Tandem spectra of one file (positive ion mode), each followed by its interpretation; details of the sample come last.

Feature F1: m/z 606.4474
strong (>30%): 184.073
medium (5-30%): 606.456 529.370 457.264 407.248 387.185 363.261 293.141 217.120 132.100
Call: C32H65NO7P+; most likely C32H64NO7P as [M+H]+. No structure assigned. Estimated probability 0.84. RT = 543 s.
Peak assignments: m/z 184.073 C5H15NO4P+

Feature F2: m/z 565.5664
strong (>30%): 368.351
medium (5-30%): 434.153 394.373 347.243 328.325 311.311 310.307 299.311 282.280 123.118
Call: Likely N-[2-(hexadecanoylamino)ethyl]octadecanamide, CCCCCCCCCCCCCCCCCC(=O)NCCNC(=O)CCCCCCCCCCCCCCC or a close isomer (C36H72N2O2, [M+H]+). Likely class: Fatty Acyls. This scan alone may not settle the call. Estimated probability 0.71. RT = 544 s.
Peak assignments: m/z 282.280 C18H36NO+ | m/z 368.351 C23H46NO2+
Candidates for C36H72N2O2 [M+H]+, with the chance of each: N-[2-(hexadecanoylamino)ethyl]octadecanamide, CCCCCCCCCCCCCCCCCC(=O)NCCNC(=O)CCCCCCCCCCCCCCC, p=71% | not listed, p=29%

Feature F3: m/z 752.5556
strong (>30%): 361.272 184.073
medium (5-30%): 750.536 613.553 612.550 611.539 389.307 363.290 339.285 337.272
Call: Ion formula probably C43H79NO7P+. Estimated probability 0.75. RT = 548 s.
Peak assignments: m/z 184.073 C5H15NO4P+ | m/z 337.272 C21H37O3+ | m/z 361.272 C23H37O3+ | m/z 363.290 C23H39O3+ | m/z 611.539 C41H71O3+ | m/z 612.550 C37H75NO3P+ | m/z 613.553 C41H73O3+

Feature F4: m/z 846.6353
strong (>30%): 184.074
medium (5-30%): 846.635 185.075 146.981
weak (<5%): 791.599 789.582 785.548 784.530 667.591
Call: Tentatively the lipid PC O-42:7 (C50H88NO7P, [M+H]+). This scan alone may not settle the call. Estimated probability 0.69. RT = 552 s.
Peak assignments: m/z 184.074 C5H15NO4P+ | m/z 846.635 C50H89NO7P+ (precursor)

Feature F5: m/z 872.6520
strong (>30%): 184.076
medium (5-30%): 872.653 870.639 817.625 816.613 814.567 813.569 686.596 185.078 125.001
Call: Tentatively the lipid PC O-44:8 (C52H90NO7P, [M+H]+). Estimated probability 0.58. RT = 552 s.
Peak assignments: m/z 184.076 C12H10NO+ | m/z 872.653 C52H91NO7P+ (precursor)

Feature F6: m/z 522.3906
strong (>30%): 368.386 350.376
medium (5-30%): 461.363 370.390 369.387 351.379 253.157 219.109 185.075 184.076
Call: Probably LPE O-22:1, C27H56NO6P, as [M+H]+. Estimated probability 0.86. RT = 554 s.
Peak assignments: m/z 350.376 C24H48N+

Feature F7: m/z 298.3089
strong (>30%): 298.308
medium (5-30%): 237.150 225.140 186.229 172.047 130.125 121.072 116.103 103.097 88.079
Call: Ion formula probably C19H40NO+. RT = 555 s

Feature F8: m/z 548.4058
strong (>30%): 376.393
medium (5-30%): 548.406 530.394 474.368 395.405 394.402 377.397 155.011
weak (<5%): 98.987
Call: Probably LPE O-24:2, C29H58NO6P, as [M+H]+. Estimated probability 0.82. RT = 556 s.
Peak assignments: m/z 376.393 C26H50N+ | m/z 394.402 C26H52NO+ | m/z 474.368 C26H53NO4P+ loss of C3H6O2 | m/z 530.394 C29H57NO5P+ loss of H2O | m/z 548.406 C29H59NO6P+ (precursor)

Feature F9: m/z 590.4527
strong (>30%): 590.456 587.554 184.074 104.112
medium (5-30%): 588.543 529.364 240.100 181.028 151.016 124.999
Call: Tentatively the lipid LPC O-24:2 (C32H64NO6P, [M+H]+). This scan alone may not settle the call. Estimated probability 0.69. RT = 559 s.
Peak assignments: m/z 124.999 C2H6O4P+ | m/z 151.016 C4H8O4P+ | m/z 184.074 C5H15NO4P+ | m/z 240.100 C8H19NO5P+ | m/z 590.456 C32H65NO6P+ (precursor)

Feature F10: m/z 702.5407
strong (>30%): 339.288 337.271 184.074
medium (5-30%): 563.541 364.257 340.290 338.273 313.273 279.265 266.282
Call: The ion is C39H77NO7P+. Likely class: Glycerophospholipids. This scan alone may not settle the call. Estimated probability 0.97. RT = 561 s.
Peak assignments: m/z 184.074 C5H15NO4P+ | m/z 266.282 C18H36N+ | m/z 313.273 C19H37O3+ | m/z 339.288 C21H39O3+ | m/z 563.541 C37H71O3+

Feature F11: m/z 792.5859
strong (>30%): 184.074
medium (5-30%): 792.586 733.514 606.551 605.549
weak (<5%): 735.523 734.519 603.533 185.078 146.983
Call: Formula: undetermined. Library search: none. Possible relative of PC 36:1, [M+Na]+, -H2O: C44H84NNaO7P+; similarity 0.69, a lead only. RT = 562 s

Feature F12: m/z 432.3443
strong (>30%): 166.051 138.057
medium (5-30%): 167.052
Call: Ion formula probably C27H46NO3+. This scan alone may not settle the call. RT = 563 s

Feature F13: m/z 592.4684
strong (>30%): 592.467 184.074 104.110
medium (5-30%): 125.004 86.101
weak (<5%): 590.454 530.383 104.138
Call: The ion is C32H67NO6P+. This scan alone may not settle the call. RT = 569 s

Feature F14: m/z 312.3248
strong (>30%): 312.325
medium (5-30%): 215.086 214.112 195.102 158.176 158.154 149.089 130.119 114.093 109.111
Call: Ion formula probably C20H42NO+. RT = 569 s

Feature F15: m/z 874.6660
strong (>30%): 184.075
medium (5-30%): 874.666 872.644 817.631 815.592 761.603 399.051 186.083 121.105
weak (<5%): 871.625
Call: Tentatively the lipid PC O-44:7 (C52H92NO7P, [M+H]+). This scan alone may not settle the call. Estimated probability 0.69. RT = 570 s.
Peak assignments: m/z 184.075 C12H10NO+ | m/z 815.592 C49H84O7P+ loss of C3H9N | m/z 874.666 C52H93NO7P+ (precursor)

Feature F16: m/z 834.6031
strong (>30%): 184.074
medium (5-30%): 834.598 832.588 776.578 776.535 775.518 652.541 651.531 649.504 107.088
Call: C48H85NO8P+; most likely C48H84NO8P as [M+H]+. No structure assigned. This scan alone may not settle the call. Estimated probability 0.75. RT = 575 s.
Peak assignments: m/z 184.074 C12H10NO+ | m/z 834.598 C48H85NO8P+ (precursor)

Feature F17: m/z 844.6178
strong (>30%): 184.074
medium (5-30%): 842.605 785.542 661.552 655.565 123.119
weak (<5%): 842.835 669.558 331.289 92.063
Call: Ion formula probably C48H88NNaO7P+. Estimated probability 0.52. RT = 575 s.
Peak assignments: m/z 785.542 C45H79NaO7P+ loss of C3H9N

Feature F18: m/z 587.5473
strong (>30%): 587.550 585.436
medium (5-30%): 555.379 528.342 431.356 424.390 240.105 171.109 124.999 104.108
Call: Ion formula probably C36H72N2NaO2+. This ion alone may not settle the call. RT = 577 s

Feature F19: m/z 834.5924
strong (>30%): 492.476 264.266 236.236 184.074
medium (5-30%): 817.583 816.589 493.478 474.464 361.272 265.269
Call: Formula: undetermined. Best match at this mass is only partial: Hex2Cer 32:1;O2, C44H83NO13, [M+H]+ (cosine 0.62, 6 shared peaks). RT = 580 s

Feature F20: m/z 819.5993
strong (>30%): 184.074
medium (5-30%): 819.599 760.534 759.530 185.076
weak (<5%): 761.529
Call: Ion formula probably C47H84N2O7P+. This ion alone may not settle the call. Estimated probability 0.76. RT = 580 s.
Peak assignments: m/z 184.074 C5H15NO4P+ | m/z 759.530 C45H76O7P+ loss of C2H8N2 | m/z 819.599 C47H84N2O7P+ (precursor)

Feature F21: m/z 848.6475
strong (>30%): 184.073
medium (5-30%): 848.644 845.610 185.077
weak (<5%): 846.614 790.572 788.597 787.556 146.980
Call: Tentatively the lipid PC O-42:6 (C50H90NO7P, [M+H]+). This scan alone may not settle the call. Estimated probability 0.69. RT = 581 s.
Peak assignments: m/z 184.073 C5H15NO4P+ | m/z 848.644 C50H91NO7P+ (precursor)

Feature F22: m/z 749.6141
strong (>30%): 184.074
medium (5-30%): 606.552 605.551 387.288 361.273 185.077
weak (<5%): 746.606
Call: Tentatively the lipid PE O-36:1 (C41H82NO7P, [M+NH4]+). This ion alone may not settle the call. Estimated probability 0.53. RT = 584 s.
Peak assignments: m/z 184.074 C12H10NO+ | m/z 361.273 C23H37O3+ | m/z 387.288 C25H39O3+

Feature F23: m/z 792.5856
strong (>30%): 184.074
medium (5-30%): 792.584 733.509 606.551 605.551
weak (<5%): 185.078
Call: Ion formula probably C46H83NO7P+. This scan alone may not settle the call. Estimated probability 0.67. RT = 596 s.
Peak assignments: m/z 184.074 C5H15NO4P+ | m/z 605.551 C39H73O4+ | m/z 792.584 C46H83NO7P+ (precursor)

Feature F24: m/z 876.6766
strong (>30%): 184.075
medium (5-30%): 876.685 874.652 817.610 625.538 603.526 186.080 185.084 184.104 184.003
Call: C52H95NO7P+; most likely C52H94NO7P as [M+H]+. No structure assigned. This scan alone may not settle the call. Estimated probability 0.83. RT = 599 s.
Peak assignments: m/z 184.075 C12H10NO+ | m/z 185.084 C12H11NO+• | m/z 817.610 C49H86O7P+ loss of C3H9N | m/z 876.685 C52H95NO7P+ (precursor)

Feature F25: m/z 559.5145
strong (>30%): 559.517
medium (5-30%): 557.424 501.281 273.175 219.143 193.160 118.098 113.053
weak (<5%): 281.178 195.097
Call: The ion is C34H68N2NaO2+. This ion alone may not settle the call. RT = 604 s

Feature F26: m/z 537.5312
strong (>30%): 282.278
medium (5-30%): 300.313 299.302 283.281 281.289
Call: Tentatively N-[2-(hexadecanoylamino)ethyl]hexadecanamide, CCCCCCCCCCCCCCCC(=O)NCCNC(=O)CCCCCCCCCCCCCCC or a related isomer (C34H68N2O2, [M+H]+). This scan alone may not settle the call. Estimated probability 0.56. RT = 606 s.
Peak assignments: m/z 282.278 C18H36NO+
Candidates for C34H68N2O2 [M+H]+, with the chance of each: N-[2-(hexadecanoylamino)ethyl]hexadecanamide, CCCCCCCCCCCCCCCC(=O)NCCNC(=O)CCCCCCCCCCCCCCC, p=56% | not listed, p=44%

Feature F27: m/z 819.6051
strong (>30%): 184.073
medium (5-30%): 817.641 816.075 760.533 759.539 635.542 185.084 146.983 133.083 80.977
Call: Probably PC O-40:7, C48H84NO7P, as [M+H]+. The selected precursor is its M+1 isotope peak. Estimated probability 0.90. RT = 616 s

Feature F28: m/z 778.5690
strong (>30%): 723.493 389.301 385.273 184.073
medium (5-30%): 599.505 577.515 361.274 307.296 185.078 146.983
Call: Ion formula probably C45H81NO7P+. Estimated probability 0.56. RT = 625 s.
Peak assignments: m/z 184.073 C5H15NO4P+ | m/z 361.274 C23H37O3+ | m/z 385.273 C25H37O3+ | m/z 577.515 C37H69O4+ | m/z 599.505 C39H67O4+

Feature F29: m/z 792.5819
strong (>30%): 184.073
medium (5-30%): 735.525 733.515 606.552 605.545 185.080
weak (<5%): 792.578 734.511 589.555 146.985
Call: Formula: undetermined. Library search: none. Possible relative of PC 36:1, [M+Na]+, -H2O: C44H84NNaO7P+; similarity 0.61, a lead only. RT = 628 s

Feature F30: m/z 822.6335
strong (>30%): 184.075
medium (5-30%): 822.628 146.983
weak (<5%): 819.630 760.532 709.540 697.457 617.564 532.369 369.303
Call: Probably PC O-40:5, C48H88NO7P, as [M+H]+. Estimated probability 0.88. RT = 628 s.
Peak assignments: m/z 146.983 C4H4O4P+ | m/z 184.075 C12H10NO+ | m/z 617.564 C37H78O4P+ | m/z 822.628 C48H89NO7P+ (precursor)

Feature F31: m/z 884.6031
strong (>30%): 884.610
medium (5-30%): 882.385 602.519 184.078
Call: The ion is C46H87NNaO13+. This ion alone may not settle the call. RT = 641 s

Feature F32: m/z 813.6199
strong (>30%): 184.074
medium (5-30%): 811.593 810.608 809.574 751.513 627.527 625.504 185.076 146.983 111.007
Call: Probably PC 38:3, C46H86NO8P, as [M+H]+. The selected precursor is its M+1 isotope peak. Estimated probability 0.78. RT = 647 s

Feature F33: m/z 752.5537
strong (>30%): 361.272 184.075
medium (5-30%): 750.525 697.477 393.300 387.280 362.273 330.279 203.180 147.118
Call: Ion formula probably C43H79NO7P+. Likely class: Glycerophospholipids. Estimated probability 0.75. RT = 648 s.
Peak assignments: m/z 184.075 C12H10NO+ | m/z 203.180 C15H23+ | m/z 330.279 C22H36NO+ | m/z 361.272 C23H37O3+ | m/z 393.300 C24H41O4+

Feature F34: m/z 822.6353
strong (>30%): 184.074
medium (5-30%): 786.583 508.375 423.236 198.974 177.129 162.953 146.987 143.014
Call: Probably PC O-40:5, C48H88NO7P, as [M+H]+. Estimated probability 0.85. RT = 648 s.
Peak assignments: m/z 184.074 C5H15NO4P+ | m/z 508.375 C26H55NO6P+

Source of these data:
Sample origin: Homo sapiens
Instrument: maXis
Preparation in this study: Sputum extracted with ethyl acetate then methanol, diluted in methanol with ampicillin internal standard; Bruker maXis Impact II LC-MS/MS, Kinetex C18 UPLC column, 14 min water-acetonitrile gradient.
Material: sputum
Clinical group: cystic fibrosis
Extract: ethyl acetate and methanol
Method: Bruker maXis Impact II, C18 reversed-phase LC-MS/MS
Study: Longitudinal CF Sputum Samples
Tags: Cystic Fibrosis
